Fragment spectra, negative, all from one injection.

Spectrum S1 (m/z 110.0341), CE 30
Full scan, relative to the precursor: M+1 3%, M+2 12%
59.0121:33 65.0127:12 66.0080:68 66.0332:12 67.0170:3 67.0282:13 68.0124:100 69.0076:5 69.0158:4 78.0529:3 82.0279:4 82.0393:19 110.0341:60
Mass differences fit CO to 82.0393, HNCO to 67.0282, CH3NO to 65.0127. It comes off at 12.7 min.

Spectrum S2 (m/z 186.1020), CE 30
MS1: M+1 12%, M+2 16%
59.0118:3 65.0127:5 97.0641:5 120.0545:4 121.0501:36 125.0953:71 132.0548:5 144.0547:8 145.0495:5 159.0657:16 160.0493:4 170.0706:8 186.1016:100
Mass differences fit C3H6 to 144.0547. It comes off at 12.8 min.

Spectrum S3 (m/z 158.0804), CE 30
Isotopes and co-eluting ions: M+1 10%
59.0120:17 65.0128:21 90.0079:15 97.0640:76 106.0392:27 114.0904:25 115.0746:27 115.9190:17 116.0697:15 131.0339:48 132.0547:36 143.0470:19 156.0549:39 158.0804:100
Mass differences fit C2H2O to 116.0697, HNCO to 115.0746, CO2 to 114.0904. It comes off at 12.8 min.

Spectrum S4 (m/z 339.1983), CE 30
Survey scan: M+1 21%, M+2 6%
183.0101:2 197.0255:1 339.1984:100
Ion C19H31O3S-, likely [M-H]- of C19H32O3S; structure open. This scan alone may not settle the call. (p = 0.74). It comes off at 12.8 min.
Ranked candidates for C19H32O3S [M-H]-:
  0.12 4-tridecan-3-ylbenzenesulfonic acid, CCCCCCCCCCC(CC)c1ccc(S(=O)(=O)O)cc1
  0.07 4-tridecylbenzenesulfonic acid, CCCCCCCCCCCCCc1ccc(S(=O)(=O)O)cc1
  0.03 4-(6-methyldodecan-3-yl)benzenesulfonic acid, CCCCCCC(C)CCC(CC)c1ccc(S(=O)(=O)O)cc1
  0.78 not listed
Fragment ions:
  183.0101 C8H7O3S- loss of C11H24
  339.1984 C19H31O3S- (precursor)

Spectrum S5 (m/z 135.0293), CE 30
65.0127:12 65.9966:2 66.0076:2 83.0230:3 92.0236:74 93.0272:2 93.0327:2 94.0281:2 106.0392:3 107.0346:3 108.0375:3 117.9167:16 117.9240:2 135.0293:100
Ion formula probably C4H7O5-. This spectrum alone may not be enough to confirm it. The spectrum may be mixed. It comes off at 12.9 min.

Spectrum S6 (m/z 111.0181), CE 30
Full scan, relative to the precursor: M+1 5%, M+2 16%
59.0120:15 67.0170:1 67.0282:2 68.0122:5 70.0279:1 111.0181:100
Mass differences fit HNCO to 68.0122, CO2 to 67.0282. It comes off at 12.9 min.

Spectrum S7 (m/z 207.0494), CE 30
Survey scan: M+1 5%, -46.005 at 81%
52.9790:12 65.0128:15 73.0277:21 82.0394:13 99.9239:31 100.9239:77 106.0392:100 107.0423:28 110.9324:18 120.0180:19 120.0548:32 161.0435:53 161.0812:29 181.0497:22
Mass differences fit CH2O2 to 161.0435. It comes off at 12.9 min.

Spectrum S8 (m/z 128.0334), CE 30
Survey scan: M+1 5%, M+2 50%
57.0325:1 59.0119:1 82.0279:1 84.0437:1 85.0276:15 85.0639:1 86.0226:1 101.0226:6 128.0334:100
Mass differences fit HCN to 101.0226, HNCO to 85.0276. It comes off at 13.0 min.

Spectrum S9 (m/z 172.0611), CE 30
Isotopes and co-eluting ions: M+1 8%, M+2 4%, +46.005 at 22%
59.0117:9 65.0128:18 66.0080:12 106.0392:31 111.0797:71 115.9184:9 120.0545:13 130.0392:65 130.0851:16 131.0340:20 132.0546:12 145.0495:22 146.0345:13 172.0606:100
Ion formula probably C7H10NO4-. This spectrum alone may not be enough to confirm it. Some main peaks are unassigned, so the spectrum may be mixed. It comes off at 13.0 min.

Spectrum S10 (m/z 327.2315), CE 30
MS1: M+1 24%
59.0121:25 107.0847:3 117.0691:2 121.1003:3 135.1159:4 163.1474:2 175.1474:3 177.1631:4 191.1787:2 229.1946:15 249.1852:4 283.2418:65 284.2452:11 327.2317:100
A weak lead: FA 22:6, C22H32O2, [M-H]-. (p = 0.51). It comes off at 13.0 min.
Fragment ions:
  175.1474 C13H19- loss of C9H12O2
  177.1631 C13H21- loss of C9H10O2
  229.1946 C17H25- loss of C5H6O2
  249.1852 C16H25O2- loss of C6H6
  283.2418 C21H31- loss of CO2
  327.2317 C22H31O2- (precursor)

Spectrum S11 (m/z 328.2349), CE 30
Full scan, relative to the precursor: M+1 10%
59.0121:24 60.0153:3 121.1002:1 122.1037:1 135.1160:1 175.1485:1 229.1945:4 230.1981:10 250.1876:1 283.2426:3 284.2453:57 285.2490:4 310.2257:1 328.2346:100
Composition C22H31O2-; not identified further. What was isolated is the M+1 isotope of that ion. It comes off at 13.0 min.

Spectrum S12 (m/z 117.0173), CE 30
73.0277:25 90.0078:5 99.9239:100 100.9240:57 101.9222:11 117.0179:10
Reads as inorganic or metal-containing ion. (p = 0.80) The spectrum may be mixed. It comes off at 13.0 min.

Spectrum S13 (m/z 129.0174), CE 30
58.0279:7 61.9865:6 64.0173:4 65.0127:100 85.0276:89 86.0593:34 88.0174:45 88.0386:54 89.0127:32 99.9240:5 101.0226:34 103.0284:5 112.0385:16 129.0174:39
Mass differences fit CO to 101.0226, CO2 to 85.0276. The spectrum may be mixed. It comes off at 13.1 min.

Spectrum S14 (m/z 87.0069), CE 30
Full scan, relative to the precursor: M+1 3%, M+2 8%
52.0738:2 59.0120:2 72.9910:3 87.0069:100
Reads as inorganic or metal-containing ion. This scan alone may not settle the call. (p = 0.78). It comes off at 13.1 min.

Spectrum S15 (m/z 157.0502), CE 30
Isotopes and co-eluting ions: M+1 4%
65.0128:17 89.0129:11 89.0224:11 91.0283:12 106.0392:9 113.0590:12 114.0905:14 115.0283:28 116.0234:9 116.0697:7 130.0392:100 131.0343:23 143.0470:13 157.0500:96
Ion formula probably C7H9O4-. This spectrum alone may not be enough to confirm it. Some main peaks are unassigned, so the spectrum may be mixed. It comes off at 13.1 min.

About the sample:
Sample origin: Homo sapiens
Method: negative mode, HSS T3 reversed phase
Strain: RKO
Material: colorectal cancer cells
Genotype: SIRT3 knockdown (shSIRT3)
Time: 72 h pyruvate deprivation
Treatment: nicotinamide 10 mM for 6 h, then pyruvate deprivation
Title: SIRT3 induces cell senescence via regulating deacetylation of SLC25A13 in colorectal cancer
